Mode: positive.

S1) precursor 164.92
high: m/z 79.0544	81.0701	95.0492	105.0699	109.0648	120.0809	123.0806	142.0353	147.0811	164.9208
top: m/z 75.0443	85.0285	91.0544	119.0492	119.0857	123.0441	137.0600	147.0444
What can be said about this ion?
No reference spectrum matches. No confident formula. Observed at 39 s.

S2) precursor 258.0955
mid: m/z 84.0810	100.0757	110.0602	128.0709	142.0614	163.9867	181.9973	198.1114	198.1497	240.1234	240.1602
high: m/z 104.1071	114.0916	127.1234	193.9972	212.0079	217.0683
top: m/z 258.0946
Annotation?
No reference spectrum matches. No confident formula. Fragments with one fitting formula: 142.0614 C5H8N3O2+, 128.0709 C6H10NO2+, 114.0916 C6H12NO+, 110.0602 C6H8NO+, 104.1071 C5H14NO+, 100.0757 C5H10NO+, 84.0810 C5H10N+. Commonly read as 104.1071 (choline), 84.0810 (lysine or pipecolate immonium), though other structures fit. Observed at 40 s.

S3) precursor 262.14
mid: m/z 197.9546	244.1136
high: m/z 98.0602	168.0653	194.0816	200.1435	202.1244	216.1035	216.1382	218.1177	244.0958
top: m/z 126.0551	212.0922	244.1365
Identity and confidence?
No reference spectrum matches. No confident formula. Fragments with one fitting formula: 126.0551 C6H8NO2+, 98.0602 C5H8NO+. Observed at 42 s.

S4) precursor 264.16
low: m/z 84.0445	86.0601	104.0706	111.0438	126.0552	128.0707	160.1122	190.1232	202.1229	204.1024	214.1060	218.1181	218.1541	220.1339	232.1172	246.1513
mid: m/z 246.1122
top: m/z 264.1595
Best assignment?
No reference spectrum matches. No confident formula. Fragments with one fitting formula: 160.1122 C11H14N+, 128.0707 C6H10NO2+, 126.0552 C6H8NO2+, 104.0706 C4H10NO2+, 86.0601 C4H8NO+, 84.0445 C4H6NO+. Commonly read as 84.0445 (glutamate or glutamine fragment), though other structures fit. Observed at 41 s.

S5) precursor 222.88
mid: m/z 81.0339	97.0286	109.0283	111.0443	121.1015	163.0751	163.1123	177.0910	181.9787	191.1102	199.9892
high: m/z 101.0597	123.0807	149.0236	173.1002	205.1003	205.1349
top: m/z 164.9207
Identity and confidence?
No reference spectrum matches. No confident formula. Observed at 38 s.

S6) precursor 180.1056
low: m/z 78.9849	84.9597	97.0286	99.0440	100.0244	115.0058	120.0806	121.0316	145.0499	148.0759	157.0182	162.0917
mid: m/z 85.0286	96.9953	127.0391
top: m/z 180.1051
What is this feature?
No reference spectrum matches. No confident formula. Observed at 46 s.

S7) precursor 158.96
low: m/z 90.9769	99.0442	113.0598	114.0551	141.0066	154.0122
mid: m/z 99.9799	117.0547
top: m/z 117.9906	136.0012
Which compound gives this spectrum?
Likely inorganic or metal-containing ion. This scan alone may not settle the call. Observed at 36 s.

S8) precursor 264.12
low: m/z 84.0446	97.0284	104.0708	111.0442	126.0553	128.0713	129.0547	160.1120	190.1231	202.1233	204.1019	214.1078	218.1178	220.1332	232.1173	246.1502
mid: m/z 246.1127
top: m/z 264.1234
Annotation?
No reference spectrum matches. No confident formula. Fragments with one fitting formula: 129.0547 C6H9O3+, 128.0713 C6H10NO2+, 126.0553 C6H8NO2+, 111.0442 C6H7O2+, 104.0708 C4H10NO2+, 97.0284 C5H5O2+, 84.0446 C4H6NO+. Commonly read as 84.0446 (glutamate or glutamine fragment), though other structures fit. Observed at 42 s.

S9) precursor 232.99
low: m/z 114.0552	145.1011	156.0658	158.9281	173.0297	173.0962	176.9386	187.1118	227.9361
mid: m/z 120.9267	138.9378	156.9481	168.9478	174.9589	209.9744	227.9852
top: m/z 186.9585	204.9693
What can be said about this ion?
Likely inorganic or metal-containing ion. Observed at 45 s.

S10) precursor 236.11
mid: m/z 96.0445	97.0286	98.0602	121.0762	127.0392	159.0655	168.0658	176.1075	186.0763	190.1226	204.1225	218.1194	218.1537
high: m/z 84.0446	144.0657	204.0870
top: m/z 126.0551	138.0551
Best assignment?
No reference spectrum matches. No confident formula. Fragments with one fitting formula: 98.0602 C5H8NO+, 96.0445 C5H6NO+, 84.0446 C4H6NO+. Commonly read as 84.0446 (glutamate or glutamine fragment), though other structures fit. Observed at 39 s.

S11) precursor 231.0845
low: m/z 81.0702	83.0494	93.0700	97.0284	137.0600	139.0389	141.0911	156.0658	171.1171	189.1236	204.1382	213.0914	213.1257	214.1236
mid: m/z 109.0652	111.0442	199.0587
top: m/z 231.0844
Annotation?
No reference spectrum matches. No confident formula. Fragments with one fitting formula: 171.1171 C13H15+, 156.0658 C7H10NO3+, 141.0911 C8H13O2+, 139.0389 C7H7O3+, 111.0442 C6H7O2+, 97.0284 C5H5O2+, 93.0700 C7H9+, 81.0702 C6H9+. Observed at 42 s.

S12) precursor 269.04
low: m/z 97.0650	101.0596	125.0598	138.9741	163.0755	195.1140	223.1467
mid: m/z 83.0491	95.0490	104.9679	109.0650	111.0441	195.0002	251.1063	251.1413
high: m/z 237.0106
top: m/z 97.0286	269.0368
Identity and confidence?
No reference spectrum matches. No confident formula. Fragments with one fitting formula: 111.0441 C6H7O2+, 97.0286 C5H5O2+, 95.0490 C6H7O+, 83.0491 C5H7O+. Observed at 40 s.

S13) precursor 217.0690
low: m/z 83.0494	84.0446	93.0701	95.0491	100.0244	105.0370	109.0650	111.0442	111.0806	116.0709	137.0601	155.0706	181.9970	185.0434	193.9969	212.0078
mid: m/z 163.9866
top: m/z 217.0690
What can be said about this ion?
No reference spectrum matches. No confident formula. Fragments with one fitting formula: 155.0706 C8H11O3+, 111.0806 C7H11O+, 111.0442 C6H7O2+, 109.0650 C7H9O+, 95.0491 C6H7O+, 93.0701 C7H9+, 84.0446 C4H6NO+, 83.0494 C5H7O+. Commonly read as 84.0446 (glutamate or glutamine fragment), though other structures fit. Observed at 39 s.

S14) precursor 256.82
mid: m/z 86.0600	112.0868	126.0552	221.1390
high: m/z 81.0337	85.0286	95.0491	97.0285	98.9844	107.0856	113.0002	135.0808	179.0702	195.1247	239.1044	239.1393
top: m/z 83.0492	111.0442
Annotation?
Likely inorganic or metal-containing ion. This scan alone may not settle the call. Observed at 38 s.

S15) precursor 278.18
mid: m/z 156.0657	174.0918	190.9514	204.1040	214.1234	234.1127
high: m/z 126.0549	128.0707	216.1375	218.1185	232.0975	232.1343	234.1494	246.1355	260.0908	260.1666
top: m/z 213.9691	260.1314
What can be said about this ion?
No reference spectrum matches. No confident formula. Observed at 43 s.

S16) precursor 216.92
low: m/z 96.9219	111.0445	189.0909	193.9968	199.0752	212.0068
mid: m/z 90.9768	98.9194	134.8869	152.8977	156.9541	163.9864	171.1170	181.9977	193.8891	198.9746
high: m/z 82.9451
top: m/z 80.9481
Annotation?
Likely inorganic or metal-containing ion. Observed at 37 s.

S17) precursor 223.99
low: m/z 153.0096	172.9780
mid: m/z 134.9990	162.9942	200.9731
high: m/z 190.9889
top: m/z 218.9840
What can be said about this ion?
Likely metal adduct ion. Observed at 34 s.

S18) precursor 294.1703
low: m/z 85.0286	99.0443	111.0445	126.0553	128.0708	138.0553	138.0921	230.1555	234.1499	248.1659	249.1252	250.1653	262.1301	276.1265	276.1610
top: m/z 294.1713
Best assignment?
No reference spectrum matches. No confident formula. Fragments with one fitting formula: 138.0921 C8H12NO+, 138.0553 C7H8NO2+, 128.0708 C6H10NO2+, 126.0553 C6H8NO2+, 111.0445 C6H7O2+, 99.0443 C5H7O2+, 85.0286 C4H5O2+. Observed at 43 s.

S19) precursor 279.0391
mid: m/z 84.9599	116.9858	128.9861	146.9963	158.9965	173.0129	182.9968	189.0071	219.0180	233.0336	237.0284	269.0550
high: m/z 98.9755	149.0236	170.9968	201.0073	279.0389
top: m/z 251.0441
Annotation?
Reads as calcium adduct ion (CaC8H15O8+). Observed at 46 s.

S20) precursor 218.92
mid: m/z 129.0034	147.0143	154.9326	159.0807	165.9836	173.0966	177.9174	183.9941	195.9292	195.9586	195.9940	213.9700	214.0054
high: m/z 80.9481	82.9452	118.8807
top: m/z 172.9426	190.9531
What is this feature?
Likely inorganic or metal-containing ion. Observed at 37 s.

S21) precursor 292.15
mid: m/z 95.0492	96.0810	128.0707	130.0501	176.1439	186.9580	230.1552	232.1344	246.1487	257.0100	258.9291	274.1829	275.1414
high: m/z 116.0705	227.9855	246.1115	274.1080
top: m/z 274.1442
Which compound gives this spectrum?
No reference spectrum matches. No confident formula. Fragments with one fitting formula: 130.0501 C5H8NO3+, 128.0707 C6H10NO2+, 116.0705 C5H10NO2+, 96.0810 C6H10N+, 95.0492 C6H7O+. Observed at 43 s.

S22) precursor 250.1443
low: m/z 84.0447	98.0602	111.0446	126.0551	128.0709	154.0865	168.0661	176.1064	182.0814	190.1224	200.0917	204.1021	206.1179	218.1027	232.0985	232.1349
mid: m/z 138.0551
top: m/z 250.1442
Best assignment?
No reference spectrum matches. No confident formula. Fragments with one fitting formula: 168.0661 C8H10NO3+, 154.0865 C8H12NO2+, 138.0551 C7H8NO2+, 128.0709 C6H10NO2+, 126.0551 C6H8NO2+, 111.0446 C6H7O2+, 98.0602 C5H8NO+, 84.0447 C4H6NO+. Commonly read as 84.0447 (glutamate or glutamine fragment), though other structures fit. Observed at 42 s.

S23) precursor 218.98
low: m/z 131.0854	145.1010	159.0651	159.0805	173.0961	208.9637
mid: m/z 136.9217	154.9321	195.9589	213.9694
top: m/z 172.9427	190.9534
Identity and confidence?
Likely inorganic or metal-containing ion. Observed at 44 s.

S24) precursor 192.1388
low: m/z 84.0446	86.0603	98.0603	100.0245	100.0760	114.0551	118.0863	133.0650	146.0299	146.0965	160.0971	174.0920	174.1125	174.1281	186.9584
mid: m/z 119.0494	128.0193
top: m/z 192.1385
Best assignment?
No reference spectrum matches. No confident formula. Fragments with one fitting formula: 174.1281 C12H16N+, 146.0965 C10H12N+, 100.0760 C5H10NO+, 98.0603 C5H8NO+, 86.0603 C4H8NO+, 84.0446 C4H6NO+. Observed at 42 s.

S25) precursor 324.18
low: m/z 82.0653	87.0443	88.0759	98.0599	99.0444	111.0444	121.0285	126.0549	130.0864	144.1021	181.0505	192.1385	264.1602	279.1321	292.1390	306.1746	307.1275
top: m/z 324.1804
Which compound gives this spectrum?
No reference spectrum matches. No confident formula. Fragments with one fitting formula: 144.1021 C7H14NO2+, 130.0864 C6H12NO2+, 126.0549 C6H8NO2+, 111.0444 C6H7O2+, 99.0444 C5H7O2+, 88.0759 C4H10NO+, 87.0443 C4H7O2+, 82.0653 C5H8N+. Observed at 43 s.

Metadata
Source given for the study: environmental samples
Acquired on: Q Exactive
Material: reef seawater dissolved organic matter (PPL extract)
Setting: coral reef, Moorea
Extract: solid-phase extraction (PPL)
Project: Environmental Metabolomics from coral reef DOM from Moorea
